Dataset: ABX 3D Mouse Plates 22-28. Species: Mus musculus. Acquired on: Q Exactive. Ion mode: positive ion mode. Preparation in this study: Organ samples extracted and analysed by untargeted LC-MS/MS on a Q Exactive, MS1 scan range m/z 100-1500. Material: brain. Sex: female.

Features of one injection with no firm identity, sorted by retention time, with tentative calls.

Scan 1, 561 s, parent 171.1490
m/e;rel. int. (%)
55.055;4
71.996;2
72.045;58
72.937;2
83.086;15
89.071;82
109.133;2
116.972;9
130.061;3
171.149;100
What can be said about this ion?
Ion C9H19N2O+, likely [M+H]+ of C9H18N2O; structure open.
Candidates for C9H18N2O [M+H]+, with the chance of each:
3-Cyclohexyl-1,1-dimethylurea, CN(C)C(=O)NC1CCCCC1 (0.19)
not listed (0.81)
Peaks:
m/z 55.055 C4H7+
m/z 72.045 C3H6NO+ (C6H13N lost)
m/z 83.086 C6H11+ (C3H8N2O lost)
m/z 89.071 C3H9N2O+ (C6H10 lost)
m/z 171.149 C9H19N2O+ precursor

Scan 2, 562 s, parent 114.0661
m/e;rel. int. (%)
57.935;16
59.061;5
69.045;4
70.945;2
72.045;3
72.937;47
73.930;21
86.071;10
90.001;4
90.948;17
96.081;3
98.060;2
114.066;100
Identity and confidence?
The ion is C4H8N3O+.

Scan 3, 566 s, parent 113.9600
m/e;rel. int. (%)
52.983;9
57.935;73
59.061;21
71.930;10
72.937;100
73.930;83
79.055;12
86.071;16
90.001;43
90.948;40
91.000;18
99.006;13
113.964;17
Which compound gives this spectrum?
Reads as inorganic or metal-containing ion. This scan alone may not settle the call.

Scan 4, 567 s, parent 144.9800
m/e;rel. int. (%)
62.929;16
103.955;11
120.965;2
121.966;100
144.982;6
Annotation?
Reads as inorganic or metal-containing ion. This scan alone may not settle the call.

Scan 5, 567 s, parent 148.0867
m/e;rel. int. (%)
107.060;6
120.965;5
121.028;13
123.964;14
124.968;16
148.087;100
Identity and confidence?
The ion is C8H10N3+. This scan alone may not settle the call.

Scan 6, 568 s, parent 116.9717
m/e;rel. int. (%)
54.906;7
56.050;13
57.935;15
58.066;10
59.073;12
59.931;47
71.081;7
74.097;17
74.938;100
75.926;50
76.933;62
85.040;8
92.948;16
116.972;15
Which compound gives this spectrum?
Reads as inorganic or metal-containing ion.

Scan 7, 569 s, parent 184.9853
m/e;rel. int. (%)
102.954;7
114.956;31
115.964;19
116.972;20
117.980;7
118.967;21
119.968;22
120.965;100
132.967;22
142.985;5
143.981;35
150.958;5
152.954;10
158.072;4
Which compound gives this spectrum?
Reads as inorganic or metal-containing ion.

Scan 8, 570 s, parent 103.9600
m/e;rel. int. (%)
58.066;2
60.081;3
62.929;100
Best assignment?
Reads as inorganic or metal-containing ion. This scan alone may not settle the call.

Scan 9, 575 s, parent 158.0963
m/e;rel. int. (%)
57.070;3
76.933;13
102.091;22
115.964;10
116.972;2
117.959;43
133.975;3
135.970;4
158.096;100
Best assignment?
Reads as inorganic or metal-containing ion.

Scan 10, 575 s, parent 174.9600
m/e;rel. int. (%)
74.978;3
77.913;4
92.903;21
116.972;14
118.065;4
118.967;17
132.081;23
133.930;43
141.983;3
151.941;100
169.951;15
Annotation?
Reads as inorganic or metal-containing ion.

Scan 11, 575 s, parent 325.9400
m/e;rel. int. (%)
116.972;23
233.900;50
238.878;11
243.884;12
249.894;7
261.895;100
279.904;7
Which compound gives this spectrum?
Reads as inorganic or metal-containing ion.

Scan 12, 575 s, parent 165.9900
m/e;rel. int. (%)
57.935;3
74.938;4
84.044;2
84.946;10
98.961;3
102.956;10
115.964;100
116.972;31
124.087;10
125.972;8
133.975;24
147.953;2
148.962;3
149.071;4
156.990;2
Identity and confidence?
Reads as inorganic or metal-containing ion.

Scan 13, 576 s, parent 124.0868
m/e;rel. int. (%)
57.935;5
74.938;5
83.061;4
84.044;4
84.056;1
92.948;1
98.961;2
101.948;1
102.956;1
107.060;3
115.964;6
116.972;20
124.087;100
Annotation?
Reads as inorganic or metal-containing ion.

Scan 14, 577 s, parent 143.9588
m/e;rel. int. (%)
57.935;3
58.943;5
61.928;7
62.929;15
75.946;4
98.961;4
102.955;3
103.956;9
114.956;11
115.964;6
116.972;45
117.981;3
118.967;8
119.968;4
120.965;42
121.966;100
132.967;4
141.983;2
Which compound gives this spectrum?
Reads as inorganic or metal-containing ion.

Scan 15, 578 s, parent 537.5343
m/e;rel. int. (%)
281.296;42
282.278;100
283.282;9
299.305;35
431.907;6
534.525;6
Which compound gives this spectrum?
[M+H]+ of C34H68N2O2; a weak lead is N-[2-(hexadecanoylamino)ethyl]hexadecanamide, CCCCCCCCCCCCCCCC(=O)NCCNC(=O)CCCCCCCCCCCCCCC or something close to it. Class: Fatty Acyls.
Candidates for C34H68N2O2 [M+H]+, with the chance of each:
N-[2-(hexadecanoylamino)ethyl]hexadecanamide, CCCCCCCCCCCCCCCC(=O)NCCNC(=O)CCCCCCCCCCCCCCC (0.68)
not listed (0.32)
Peaks:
m/z 282.278 C18H36NO+
m/z 299.305 C18H39N2O+

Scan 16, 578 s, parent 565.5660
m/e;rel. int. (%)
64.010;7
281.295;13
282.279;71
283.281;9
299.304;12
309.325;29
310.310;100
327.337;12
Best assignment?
[M+H]+ of C36H72N2O2; probably N-[2-(hexadecanoylamino)ethyl]octadecanamide, CCCCCCCCCCCCCCCCCC(=O)NCCNC(=O)CCCCCCCCCCCCCCC or a near isomer. Class: Fatty Acyls.
Candidates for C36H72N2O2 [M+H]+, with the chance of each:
N-[2-(hexadecanoylamino)ethyl]octadecanamide, CCCCCCCCCCCCCCCCCC(=O)NCCNC(=O)CCCCCCCCCCCCCCC (0.73)
not listed (0.27)
Peaks:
m/z 281.295 C18H37N2+
m/z 282.279 C18H36NO+
m/z 310.310 C20H40NO+
m/z 327.337 C20H43N2O+

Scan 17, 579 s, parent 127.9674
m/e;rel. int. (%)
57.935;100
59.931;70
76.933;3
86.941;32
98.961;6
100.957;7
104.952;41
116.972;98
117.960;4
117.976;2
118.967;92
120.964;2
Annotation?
Reads as inorganic or metal-containing ion.

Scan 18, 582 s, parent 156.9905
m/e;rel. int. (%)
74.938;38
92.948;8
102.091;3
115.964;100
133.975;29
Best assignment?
Reads as inorganic or metal-containing ion.

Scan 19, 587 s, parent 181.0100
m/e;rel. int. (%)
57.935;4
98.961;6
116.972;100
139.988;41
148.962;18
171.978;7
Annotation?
Reads as inorganic or metal-containing ion.
